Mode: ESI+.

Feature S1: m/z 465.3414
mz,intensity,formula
54.922,6,
57.033,100,C3H5O+
59.049,42,C3H7O+
77.044,5,
81.070,15,C6H9+
97.065,18,C6H9O+
99.080,25,C6H11O+
115.075,50,C6H11O2+
117.091,11,C6H13O2+
135.038,5,
144.033,5,
157.122,33,C9H17O2+
158.851,6,
232.755,5,
281.914,5,
289.344,6,
331.352,6,
411.978,6,
Assignment: Likely formula C24H48O8 ([M+H]+, ion C24H49O8+). Estimated probability 0.86. It comes off at 1006 s.
Possible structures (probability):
- 16% C=CCOCC(C)OCC(C)OCC(C)OCC(C)OCC(C)OCC(C)OCC(C)O as [M+H]+ (in silico)
- 10% PPG (8), CC(O)COC(C)COC(C)COC(C)COC(C)COC(C)COC(C)COC(C)CO as [M+H-H2O]+
- 74% other

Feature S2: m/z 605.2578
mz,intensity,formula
59.049,5,C3H7O+
69.070,6,C5H9+
149.023,100,C8H5O3+
150.026,6,
189.054,9,C11H9O3+
193.049,38,C10H9O4+
199.075,5,C13H11O2+
207.065,5,C11H11O4+
217.086,26,C13H13O3+
235.096,8,C13H15O4+
255.086,10,C12H15O6+
261.112,7,C15H17O4+
323.149,6,C17H23O6+
341.065,22,C18H13O7+
359.076,5,C18H15O8+
385.091,11,C20H17O8+
427.138,13,C23H23O8+ loss of C8H18O4
471.164,4,C25H27O9+ loss of C6H14O3
Assignment: Likely formula C31H40O12 ([M+H]+, ion C31H41O12+). Estimated probability 0.88. It comes off at 1017 s.

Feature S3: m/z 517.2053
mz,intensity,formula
69.070,4,C5H9+
149.023,100,C8H5O3+
167.033,3,
189.054,14,C11H9O3+
207.065,23,C11H11O4+
217.086,9,C13H13O3+
235.096,8,C13H15O4+
253.107,16,C13H17O5+
293.138,18,C16H21O5+
355.081,2,
383.112,10,C21H19O7+ loss of C6H14O3
401.122,8,C21H21O8+ loss of C6H12O2
441.153,5,C24H25O8+ loss of C3H8O2
Assignment: Likely formula C27H32O10 ([M+H]+, ion C27H33O10+). Estimated probability 0.73. It comes off at 1004 s.

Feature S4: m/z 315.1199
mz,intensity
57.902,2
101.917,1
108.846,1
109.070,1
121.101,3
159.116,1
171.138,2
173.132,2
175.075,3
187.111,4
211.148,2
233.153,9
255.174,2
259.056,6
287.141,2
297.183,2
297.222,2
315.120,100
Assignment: Tentative composition C16H20NaO5+. This scan alone may not settle the call. It comes off at 1024 s.

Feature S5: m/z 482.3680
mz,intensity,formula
57.033,100,C3H5O+
58.036,3,
59.049,36,C3H7O+
69.069,3,
75.043,4,
81.070,17,C6H9+
87.043,3,
97.065,11,C6H9O+
99.080,36,C6H11O+
101.095,4,
115.075,55,C6H11O2+
117.091,13,C6H13O2+
157.122,67,C9H17O2+
158.125,4,
Assignment: Likely formula C24H48O8 ([M+NH4]+, ion C24H52NO8+). Likely class: Organooxygen compounds. Estimated probability 0.89. It comes off at 1011 s.
Possible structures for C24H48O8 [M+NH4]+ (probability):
- 22% C=CCOCC(C)OCC(C)OCC(C)OCC(C)OCC(C)OCC(C)OCC(C)O (in silico)
- 78% other

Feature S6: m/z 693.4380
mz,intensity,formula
563.375,3,
621.417,100,C30H62NaO11+ loss of C3H4O2
622.420,32,
693.438,62,precursor
Assignment: Tentative composition C33H66NaO13+. Estimated probability 0.62. It comes off at 1006 s.
Possible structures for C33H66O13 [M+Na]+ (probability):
- 49% CC(O)COC(C)COC(C)COC(C)COC(C)COC(C)COC(C)COC(C)COC(C)COC(C)COCCC(=O)O
- 51% other

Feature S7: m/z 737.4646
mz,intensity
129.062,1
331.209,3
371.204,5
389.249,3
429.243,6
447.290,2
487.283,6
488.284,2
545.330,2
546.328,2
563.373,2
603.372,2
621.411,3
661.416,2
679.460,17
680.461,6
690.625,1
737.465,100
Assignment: Tentative composition C35H70NaO14+. It comes off at 1023 s.

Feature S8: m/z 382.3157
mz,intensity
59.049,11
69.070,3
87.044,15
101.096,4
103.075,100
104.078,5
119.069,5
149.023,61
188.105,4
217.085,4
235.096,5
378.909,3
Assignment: Fragments with one fitting formula: 103.075 C5H11O2+, 87.044 C4H7O2+, 59.049 C3H7O+. It comes off at 1016 s.

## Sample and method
Source given for the study: environmental samples
Instrument: Q Exactive
Preparation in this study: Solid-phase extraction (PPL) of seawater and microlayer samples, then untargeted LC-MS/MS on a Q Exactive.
Sample: setting: seaspray mesocosm; material: filter; extract: solid-phase extraction (PPL)
Dataset: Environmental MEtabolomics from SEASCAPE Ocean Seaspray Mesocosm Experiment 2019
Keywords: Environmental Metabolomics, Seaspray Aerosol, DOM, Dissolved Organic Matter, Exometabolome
